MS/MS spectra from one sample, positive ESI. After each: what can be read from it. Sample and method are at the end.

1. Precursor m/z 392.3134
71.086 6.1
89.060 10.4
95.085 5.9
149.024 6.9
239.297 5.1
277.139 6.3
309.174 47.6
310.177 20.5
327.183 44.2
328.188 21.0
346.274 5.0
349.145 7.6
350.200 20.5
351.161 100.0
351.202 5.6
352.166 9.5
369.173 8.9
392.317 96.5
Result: Low-mass fragments fit 95.085 C7H11+, 89.060 C4H9O2+, 71.086 C5H11+. Retention time: 406 s.

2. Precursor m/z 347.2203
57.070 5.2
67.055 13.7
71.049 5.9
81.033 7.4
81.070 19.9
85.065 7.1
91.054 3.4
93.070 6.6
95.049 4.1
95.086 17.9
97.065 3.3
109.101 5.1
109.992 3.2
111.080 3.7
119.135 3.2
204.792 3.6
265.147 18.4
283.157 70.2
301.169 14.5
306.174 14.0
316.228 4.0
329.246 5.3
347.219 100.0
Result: Best ion formula, uncertain: C19H32NaO4+. This ion alone may not settle the call. Retention time: 415 s.

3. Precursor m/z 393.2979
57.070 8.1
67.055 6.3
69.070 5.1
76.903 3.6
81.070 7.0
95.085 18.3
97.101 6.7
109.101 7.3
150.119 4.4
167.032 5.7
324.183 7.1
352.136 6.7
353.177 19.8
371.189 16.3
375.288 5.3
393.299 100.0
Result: Mass differences fit H2O to 375.288. Low-mass fragments fit 109.101 C8H13+, 97.101 C7H13+, 95.085 C7H11+, 81.070 C6H9+, 69.070 C5H9+, 67.055 C5H7+, 57.070 C4H9+. Retention time: 421 s.

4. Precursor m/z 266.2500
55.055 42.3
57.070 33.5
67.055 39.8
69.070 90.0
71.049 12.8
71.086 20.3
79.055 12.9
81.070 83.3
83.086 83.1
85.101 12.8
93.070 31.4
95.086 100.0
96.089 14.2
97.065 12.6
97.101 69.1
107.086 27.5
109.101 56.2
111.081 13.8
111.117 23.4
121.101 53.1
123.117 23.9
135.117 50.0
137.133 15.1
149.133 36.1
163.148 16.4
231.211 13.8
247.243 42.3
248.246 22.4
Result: Low-mass fragments fit 149.133 C11H17+, 111.081 C7H11O+, 97.065 C6H9O+, 83.086 C6H11+, 81.070 C6H9+, 79.055 C6H7+, 71.086 C5H11+, 71.049 C4H7O+, 69.070 C5H9+, 67.055 C5H7+, 57.070 C4H9+, 55.055 C4H7+. Retention time: 426 s.

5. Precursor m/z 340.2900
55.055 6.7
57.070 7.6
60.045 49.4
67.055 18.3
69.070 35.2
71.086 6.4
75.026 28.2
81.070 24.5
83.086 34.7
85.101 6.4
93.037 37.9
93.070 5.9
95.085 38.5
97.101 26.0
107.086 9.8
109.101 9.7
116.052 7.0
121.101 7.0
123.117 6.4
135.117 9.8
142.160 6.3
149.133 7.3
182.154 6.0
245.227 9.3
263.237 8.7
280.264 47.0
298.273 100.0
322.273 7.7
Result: Low-mass fragments fit 135.117 C10H15+, 123.117 C9H15+, 121.101 C9H13+, 109.101 C8H13+, 107.086 C8H11+, 97.101 C7H13+, 95.085 C7H11+, 93.070 C7H9+, 85.101 C6H13+, 83.086 C6H11+, 81.070 C6H9+, 71.086 C5H11+, 69.070 C5H9+, 67.055 C5H7+, 60.045 C2H6NO+, 57.070 C4H9+, 55.055 C4H7+. Retention time: 434 s.

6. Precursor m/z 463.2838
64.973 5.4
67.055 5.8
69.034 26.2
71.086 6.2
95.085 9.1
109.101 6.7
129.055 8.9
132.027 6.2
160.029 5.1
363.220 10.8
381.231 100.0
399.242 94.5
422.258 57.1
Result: Low-mass fragments fit 129.055 C6H9O3+, 109.101 C8H13+, 95.085 C7H11+, 71.086 C5H11+, 69.034 C4H5O+, 67.055 C5H7+. Candidate ion formulas, none certain: C22H43N2O6S+ 0.23. Retention time: 437 s.

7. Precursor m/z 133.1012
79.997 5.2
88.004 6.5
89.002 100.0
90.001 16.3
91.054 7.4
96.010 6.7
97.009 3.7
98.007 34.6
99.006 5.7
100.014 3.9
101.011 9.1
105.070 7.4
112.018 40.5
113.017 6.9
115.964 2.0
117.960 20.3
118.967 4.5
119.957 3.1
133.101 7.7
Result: Composition C10H13+; not identified further. Some main peaks are unassigned, so the spectrum may be mixed. Retention time: 439 s.

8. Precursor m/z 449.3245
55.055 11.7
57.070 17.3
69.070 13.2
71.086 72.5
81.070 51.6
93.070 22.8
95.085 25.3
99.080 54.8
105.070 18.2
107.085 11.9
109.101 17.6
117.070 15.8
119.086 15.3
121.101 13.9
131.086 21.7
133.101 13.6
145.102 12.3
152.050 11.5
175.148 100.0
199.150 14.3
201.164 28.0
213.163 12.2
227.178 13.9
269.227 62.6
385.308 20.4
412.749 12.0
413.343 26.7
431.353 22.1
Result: Mass differences fit CH2O2 + H2O to 385.308. Low-mass fragments fit 145.102 C11H13+, 133.101 C10H13+, 131.086 C10H11+, 121.101 C9H13+, 119.086 C9H11+, 117.070 C9H9+, 109.101 C8H13+, 107.085 C8H11+, 105.070 C8H9+, 99.080 C6H11O+, 95.085 C7H11+, 93.070 C7H9+, 81.070 C6H9+, 71.086 C5H11+, 69.070 C5H9+, 57.070 C4H9+, 55.055 C4H7+. Candidate ion formulas, none certain: C27H45O5+ 0.21. Retention time: 449 s.

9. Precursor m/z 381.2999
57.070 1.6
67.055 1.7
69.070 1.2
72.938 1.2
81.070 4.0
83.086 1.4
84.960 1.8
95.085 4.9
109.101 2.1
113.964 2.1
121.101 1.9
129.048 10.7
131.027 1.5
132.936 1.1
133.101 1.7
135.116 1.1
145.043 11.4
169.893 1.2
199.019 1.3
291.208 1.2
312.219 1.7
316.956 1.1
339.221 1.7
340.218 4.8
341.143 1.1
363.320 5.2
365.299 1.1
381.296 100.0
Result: Low-mass fragments fit 135.116 C10H15+, 133.101 C10H13+, 121.101 C9H13+, 109.101 C8H13+, 95.085 C7H11+, 83.086 C6H11+, 81.070 C6H9+, 69.070 C5H9+, 67.055 C5H7+, 57.070 C4H9+. Retention time: 455 s.

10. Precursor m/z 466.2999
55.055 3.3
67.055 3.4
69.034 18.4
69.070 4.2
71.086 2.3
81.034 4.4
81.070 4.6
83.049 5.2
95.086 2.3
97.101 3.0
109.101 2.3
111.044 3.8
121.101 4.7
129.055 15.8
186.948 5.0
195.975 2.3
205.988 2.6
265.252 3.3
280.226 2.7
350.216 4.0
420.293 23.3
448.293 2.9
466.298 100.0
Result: Low-mass fragments fit 129.055 C6H9O3+, 121.101 C9H13+, 111.044 C6H7O2+, 109.101 C8H13+, 97.101 C7H13+, 95.086 C7H11+, 83.049 C5H7O+, 81.070 C6H9+, 81.034 C5H5O+, 71.086 C5H11+, 69.070 C5H9+, 69.034 C4H5O+, 67.055 C5H7+, 55.055 C4H7+. Candidate ion formulas, none certain: C26H44NO4S+ 0.14. Retention time: 459 s.

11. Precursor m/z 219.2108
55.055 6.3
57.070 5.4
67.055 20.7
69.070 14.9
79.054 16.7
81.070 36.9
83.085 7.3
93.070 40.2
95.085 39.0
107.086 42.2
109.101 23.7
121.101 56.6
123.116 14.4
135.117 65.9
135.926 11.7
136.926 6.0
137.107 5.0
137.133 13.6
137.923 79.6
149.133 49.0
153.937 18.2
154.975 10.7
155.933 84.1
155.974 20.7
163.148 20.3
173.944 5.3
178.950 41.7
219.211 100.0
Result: Composition C16H27+; not identified further. Retention time: 465 s.
Peak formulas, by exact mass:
219.211 = C16H27+ (precursor)
163.148 = C12H19+ loss of C4H8
149.133 = C11H17+ loss of C5H10
137.133 = C10H17+ loss of C6H10
135.117 = C10H15+ loss of C6H12
123.116 = C9H15+ loss of C7H12
121.101 = C9H13+ loss of C7H14
109.101 = C8H13+
107.086 = C8H11+
95.085 = C7H11+
93.070 = C7H9+
83.085 = C6H11+
81.070 = C6H9+
79.054 = C6H7+
69.070 = C5H9+
67.055 = C5H7+
57.070 = C4H9+
55.055 = C4H7+

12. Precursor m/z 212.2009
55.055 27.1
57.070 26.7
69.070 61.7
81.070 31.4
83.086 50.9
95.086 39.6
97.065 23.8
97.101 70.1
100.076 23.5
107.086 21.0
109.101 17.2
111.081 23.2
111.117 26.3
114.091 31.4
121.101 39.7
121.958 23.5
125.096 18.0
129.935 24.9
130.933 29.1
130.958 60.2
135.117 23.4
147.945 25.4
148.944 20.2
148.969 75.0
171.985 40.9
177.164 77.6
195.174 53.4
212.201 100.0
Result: Composition C13H26NO+; not identified further. This scan alone may not settle the call. Retention time: 469 s.
Peak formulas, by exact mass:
212.201 = C13H26NO+ (precursor)
195.174 = C13H23O+ loss of NH3
177.164 = C13H21+ loss of H2O + NH3
135.117 = C10H15+ loss of C3H11NO
125.096 = C8H13O+ loss of C5H13N
114.091 = C6H12NO+ loss of C7H14
111.117 = C8H15+
111.081 = C7H11O+
109.101 = C8H13+
107.086 = C8H11+
100.076 = C5H10NO+
97.101 = C7H13+
97.065 = C6H9O+
95.086 = C7H11+
83.086 = C6H11+
81.070 = C6H9+
69.070 = C5H9+
57.070 = C4H9+
55.055 = C4H7+

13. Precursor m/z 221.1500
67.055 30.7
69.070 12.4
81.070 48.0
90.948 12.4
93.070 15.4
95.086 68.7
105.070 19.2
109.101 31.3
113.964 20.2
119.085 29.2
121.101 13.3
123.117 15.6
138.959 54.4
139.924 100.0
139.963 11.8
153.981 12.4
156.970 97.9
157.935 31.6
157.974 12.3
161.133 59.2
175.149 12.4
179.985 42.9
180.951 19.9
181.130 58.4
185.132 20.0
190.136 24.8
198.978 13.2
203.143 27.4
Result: Low-mass fragments fit 123.117 C9H15+, 109.101 C8H13+, 95.086 C7H11+, 81.070 C6H9+, 69.070 C5H9+, 67.055 C5H7+. Retention time: 473 s.

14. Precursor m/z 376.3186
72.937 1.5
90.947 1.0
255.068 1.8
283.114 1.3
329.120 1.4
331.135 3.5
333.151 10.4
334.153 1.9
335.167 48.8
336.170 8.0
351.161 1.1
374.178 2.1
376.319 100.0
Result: Composition C22H43NNaO2+; not identified further. This ion alone may not settle the call. Retention time: 474 s.

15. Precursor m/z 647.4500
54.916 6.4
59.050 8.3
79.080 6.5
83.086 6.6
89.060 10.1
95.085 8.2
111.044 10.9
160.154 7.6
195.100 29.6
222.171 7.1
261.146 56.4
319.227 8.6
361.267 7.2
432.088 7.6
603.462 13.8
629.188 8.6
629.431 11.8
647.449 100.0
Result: Mass differences fit CO2 to 603.462. Low-mass fragments fit 111.044 C6H7O2+, 95.085 C7H11+, 89.060 C4H9O2+, 83.086 C6H11+, 59.050 C3H7O+. Often a marker: 89.060 (polyethylene glycol unit); isomers are possible. Candidate ion formulas, none certain: C36H64NaO8+ 0.17. Retention time: 477 s.

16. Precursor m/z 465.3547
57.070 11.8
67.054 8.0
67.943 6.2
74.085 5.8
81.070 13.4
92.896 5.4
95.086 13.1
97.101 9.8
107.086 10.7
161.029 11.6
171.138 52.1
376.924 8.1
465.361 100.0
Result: Low-mass fragments fit 171.138 C10H19O2+, 107.086 C8H11+, 97.101 C7H13+, 95.086 C7H11+, 81.070 C6H9+, 67.054 C5H7+, 57.070 C4H9+. Candidate ion formulas, none certain: C26H50NaO5+ 0.14. Retention time: 477 s.

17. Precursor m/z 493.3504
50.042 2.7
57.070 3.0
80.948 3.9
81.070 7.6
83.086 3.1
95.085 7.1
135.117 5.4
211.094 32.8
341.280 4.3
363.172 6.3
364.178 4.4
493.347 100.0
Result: Low-mass fragments fit 135.117 C10H15+, 95.085 C7H11+, 83.086 C6H11+, 81.070 C6H9+, 57.070 C4H9+. Retention time: 478 s.

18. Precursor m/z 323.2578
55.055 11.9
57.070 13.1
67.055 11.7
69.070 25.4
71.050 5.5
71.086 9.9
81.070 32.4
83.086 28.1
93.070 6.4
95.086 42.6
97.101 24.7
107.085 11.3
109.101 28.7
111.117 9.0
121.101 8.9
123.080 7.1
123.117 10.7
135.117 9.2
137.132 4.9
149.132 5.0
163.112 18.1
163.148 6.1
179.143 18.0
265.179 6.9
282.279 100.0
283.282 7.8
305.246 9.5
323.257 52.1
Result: Composition C20H35O3+; not identified further. Retention time: 479 s.
Peak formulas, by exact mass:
323.257 = C20H35O3+ (precursor)
305.246 = C20H33O2+ loss of H2O
179.143 = C12H19O+
163.148 = C12H19+
163.112 = C11H15O+
149.132 = C11H17+
137.132 = C10H17+
135.117 = C10H15+
123.117 = C9H15+
123.080 = C8H11O+
121.101 = C9H13+
111.117 = C8H15+
109.101 = C8H13+
107.085 = C8H11+
97.101 = C7H13+
95.086 = C7H11+
93.070 = C7H9+
83.086 = C6H11+
81.070 = C6H9+
71.086 = C5H11+
71.050 = C4H7O+
69.070 = C5H9+
67.055 = C5H7+
57.070 = C4H9+
55.055 = C4H7+

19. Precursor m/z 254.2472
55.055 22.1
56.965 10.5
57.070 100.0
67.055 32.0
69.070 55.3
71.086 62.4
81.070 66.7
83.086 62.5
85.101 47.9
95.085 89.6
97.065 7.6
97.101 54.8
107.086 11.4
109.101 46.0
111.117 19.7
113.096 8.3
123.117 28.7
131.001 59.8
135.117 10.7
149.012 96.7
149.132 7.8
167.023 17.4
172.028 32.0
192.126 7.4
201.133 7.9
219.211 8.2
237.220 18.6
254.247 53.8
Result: Composition C16H32NO+; not identified further. This scan alone may not settle the call. Retention time: 487 s.
Peak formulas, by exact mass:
254.247 = C16H32NO+ (precursor)
219.211 = C16H27+ loss of H2O + NH3
135.117 = C10H15+
123.117 = C9H15+
113.096 = C7H13O+
111.117 = C8H15+
109.101 = C8H13+
107.086 = C8H11+
97.101 = C7H13+
97.065 = C6H9O+
95.085 = C7H11+
85.101 = C6H13+
83.086 = C6H11+
81.070 = C6H9+
71.086 = C5H11+
69.070 = C5H9+
67.055 = C5H7+
57.070 = C4H9+
55.055 = C4H7+

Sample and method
Sample origin: Mus musculus
Instrument: Q Exactive
Sample: strain: C57BL/6N; extract: methanol-water (4:1); method: C18 reverse phase, positive mode, Q Exactive; treatment: control (no sleep deprivation); material: serum; health: healthy
Project: ONR Primary - plasma
